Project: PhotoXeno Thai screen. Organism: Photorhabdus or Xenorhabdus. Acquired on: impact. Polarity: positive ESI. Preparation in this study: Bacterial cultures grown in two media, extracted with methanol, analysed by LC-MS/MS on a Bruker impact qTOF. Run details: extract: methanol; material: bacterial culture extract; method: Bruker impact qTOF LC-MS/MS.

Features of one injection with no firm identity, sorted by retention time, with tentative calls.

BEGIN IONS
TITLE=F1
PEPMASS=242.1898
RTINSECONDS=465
95.0841 3
103.0529 12 C8H7+
105.0439 3
105.0688 100 C8H9+
106.0726 12
120.0800 4 C8H10N+
122.0951 4 C8H12N+
144.0809 2
162.9752 3
242.1935 19
END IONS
Tentative composition C17H24N+. Estimated probability 0.58.

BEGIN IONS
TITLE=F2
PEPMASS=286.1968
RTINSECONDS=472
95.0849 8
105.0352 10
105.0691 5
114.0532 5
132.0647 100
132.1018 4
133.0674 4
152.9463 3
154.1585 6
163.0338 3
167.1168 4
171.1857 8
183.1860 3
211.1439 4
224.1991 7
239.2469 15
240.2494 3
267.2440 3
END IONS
Small ions: 171.1857 C10H23N2+, 154.1585 C10H20N+. Ranked ion formulas (unconfirmed): C15H28NO4+ (53% of fragment height).

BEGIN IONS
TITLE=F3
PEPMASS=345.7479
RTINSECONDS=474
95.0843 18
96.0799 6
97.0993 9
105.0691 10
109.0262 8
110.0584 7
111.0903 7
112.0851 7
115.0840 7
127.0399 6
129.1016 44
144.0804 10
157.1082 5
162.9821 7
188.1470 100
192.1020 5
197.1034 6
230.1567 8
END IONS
Small ions: 115.0840 C5H11N2O+, 97.0993 C7H13+.

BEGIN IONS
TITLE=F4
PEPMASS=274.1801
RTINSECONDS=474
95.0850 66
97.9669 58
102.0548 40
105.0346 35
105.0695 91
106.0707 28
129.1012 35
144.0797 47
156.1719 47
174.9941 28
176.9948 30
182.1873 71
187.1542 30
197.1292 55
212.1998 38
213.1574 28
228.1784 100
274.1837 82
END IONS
Small ions: 156.1719 C10H22N+, 102.0548 C4H8NO2+. Ranked ion formulas (unconfirmed): C14H28NO2S+ (68% of fragment height).

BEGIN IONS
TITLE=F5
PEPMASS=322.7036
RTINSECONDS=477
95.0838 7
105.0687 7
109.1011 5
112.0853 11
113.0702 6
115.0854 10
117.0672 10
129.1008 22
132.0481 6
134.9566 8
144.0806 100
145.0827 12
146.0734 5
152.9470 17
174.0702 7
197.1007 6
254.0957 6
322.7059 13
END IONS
Small ions: 115.0854 C5H11N2O+, 109.1011 C8H13+.

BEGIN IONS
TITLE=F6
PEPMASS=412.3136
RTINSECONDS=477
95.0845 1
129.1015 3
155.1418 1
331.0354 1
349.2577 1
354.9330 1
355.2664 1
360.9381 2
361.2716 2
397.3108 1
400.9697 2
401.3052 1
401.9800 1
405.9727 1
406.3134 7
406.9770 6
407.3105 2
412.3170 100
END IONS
The ion is C22H42N3O4+. Another ion of the same compound would help confirm this.

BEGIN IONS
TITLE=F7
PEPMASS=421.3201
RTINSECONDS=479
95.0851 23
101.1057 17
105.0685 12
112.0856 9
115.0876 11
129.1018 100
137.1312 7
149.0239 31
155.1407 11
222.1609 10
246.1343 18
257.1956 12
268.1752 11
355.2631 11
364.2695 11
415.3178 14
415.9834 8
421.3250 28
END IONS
Small ions: 115.0876 C5H11N2O+, 101.1057 C5H13N2+.

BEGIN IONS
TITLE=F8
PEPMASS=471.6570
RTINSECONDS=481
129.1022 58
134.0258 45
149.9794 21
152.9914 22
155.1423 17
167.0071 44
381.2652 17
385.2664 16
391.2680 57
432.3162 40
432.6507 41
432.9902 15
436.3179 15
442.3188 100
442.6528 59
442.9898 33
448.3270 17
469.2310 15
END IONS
No annotation.
